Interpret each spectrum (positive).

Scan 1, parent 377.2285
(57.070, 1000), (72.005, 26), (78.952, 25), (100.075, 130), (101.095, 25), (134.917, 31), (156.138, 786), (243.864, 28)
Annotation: By mass alone: 156.138 C9H18NO+, 100.075 C5H10NO+, 57.070 C4H9+. Ranked ion formulas (unconfirmed): C17H33N2O7+ 0.11. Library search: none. It comes off at 488 s.

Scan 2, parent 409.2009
(57.070, 1000) (C4H9+), (83.086, 63) (C6H11+), (113.000, 496), (118.863, 52), (156.138, 616) (C9H18NO+), (169.026, 779), (232.172, 60) (C12H26NOS+ (C6H11NOS2 lost)), (238.168, 62)
Annotation: Tentatively S-(dibutylcarbamoyldisulfanyl) N,N-dibutylcarbamothioate, CCCCN(CCCC)C(=O)SSSC(=O)N(CCCC)CCCC (C18H36N2O2S3, [M+H]+). This scan alone may not settle the call. Confidence 0.60. It comes off at 490 s.
Candidates for C18H36N2O2S3 [M+H]+, with the chance of each: S-(dibutylcarbamoyldisulfanyl) N,N-dibutylcarbamothioate, CCCCN(CCCC)C(=O)SSSC(=O)N(CCCC)CCCC: 0.60; other: 0.40

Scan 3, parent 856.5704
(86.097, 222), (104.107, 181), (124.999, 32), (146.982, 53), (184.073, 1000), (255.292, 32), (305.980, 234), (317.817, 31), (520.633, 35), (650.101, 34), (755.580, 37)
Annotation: Tentative composition C48H82NNaO8P+. What was isolated is the M+2 isotope of that ion. Confidence 0.60. It comes off at 492 s.

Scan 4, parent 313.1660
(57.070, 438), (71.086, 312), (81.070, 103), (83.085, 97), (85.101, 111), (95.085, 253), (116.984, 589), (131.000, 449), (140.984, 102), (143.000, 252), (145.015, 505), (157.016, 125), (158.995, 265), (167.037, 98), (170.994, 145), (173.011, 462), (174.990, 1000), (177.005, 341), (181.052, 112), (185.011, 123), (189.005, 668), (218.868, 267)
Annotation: By mass alone: 95.085 C7H11+, 85.101 C6H13+, 83.085 C6H11+, 81.070 C6H9+, 71.086 C5H11+, 57.070 C4H9+. No confident formula. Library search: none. It comes off at 492 s.

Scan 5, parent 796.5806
(57.070, 231) (C4H9+), (67.055, 213) (C5H7+), (69.070, 84) (C5H9+), (71.086, 209) (C5H11+), (79.054, 56) (C6H7+), (81.070, 239) (C6H9+), (83.085, 57) (C6H11+), (85.101, 110) (C6H13+), (86.097, 369) (C5H12N+), (91.054, 200) (C7H7+), (93.070, 101) (C7H9+), (95.085, 305) (C7H11+), (97.101, 88) (C7H13+), (105.069, 80) (C8H9+), (109.101, 65) (C8H13+), (119.085, 57) (C9H11+), (135.965, 55), (146.981, 360), (184.073, 1000) (C5H15NO4P+), (420.760, 59), (599.340, 62), (655.565, 107) (C43H75O4+ (C2H8NO4P lost))
Annotation: Tentative composition C45H83NO8P+. This scan alone may not settle the call. Confidence 0.81. It comes off at 492 s.

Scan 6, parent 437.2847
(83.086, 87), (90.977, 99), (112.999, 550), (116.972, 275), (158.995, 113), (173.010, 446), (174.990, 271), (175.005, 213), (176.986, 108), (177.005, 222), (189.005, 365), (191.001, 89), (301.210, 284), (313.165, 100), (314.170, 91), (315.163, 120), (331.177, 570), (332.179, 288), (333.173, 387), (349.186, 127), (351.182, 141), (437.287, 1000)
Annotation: By mass alone: 83.086 C6H11+. No confident formula. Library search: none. It comes off at 493 s.

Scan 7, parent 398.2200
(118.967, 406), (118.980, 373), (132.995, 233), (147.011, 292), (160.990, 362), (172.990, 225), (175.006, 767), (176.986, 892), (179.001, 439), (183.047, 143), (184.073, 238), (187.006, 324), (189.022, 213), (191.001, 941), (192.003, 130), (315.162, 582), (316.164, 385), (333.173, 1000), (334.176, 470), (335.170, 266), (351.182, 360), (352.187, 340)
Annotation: Ranked ion formulas (unconfirmed): C17H36NO7S+ 0.16. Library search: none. It comes off at 494 s.

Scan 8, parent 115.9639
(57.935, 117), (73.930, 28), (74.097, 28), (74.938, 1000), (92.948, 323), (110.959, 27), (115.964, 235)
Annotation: Likely inorganic or metal-containing ion. Confidence 0.80. It comes off at 496 s.

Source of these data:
Organism or sample type: Mus musculus
Mass spectrometer: Q Exactive
Study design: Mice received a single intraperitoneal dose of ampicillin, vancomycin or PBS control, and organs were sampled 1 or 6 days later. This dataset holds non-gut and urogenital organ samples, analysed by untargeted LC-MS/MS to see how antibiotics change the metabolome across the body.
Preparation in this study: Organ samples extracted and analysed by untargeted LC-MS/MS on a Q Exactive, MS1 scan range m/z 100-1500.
Sex: female
Dataset: ABX 3D Mouse Plates 22-28
Keywords: 3DMouse
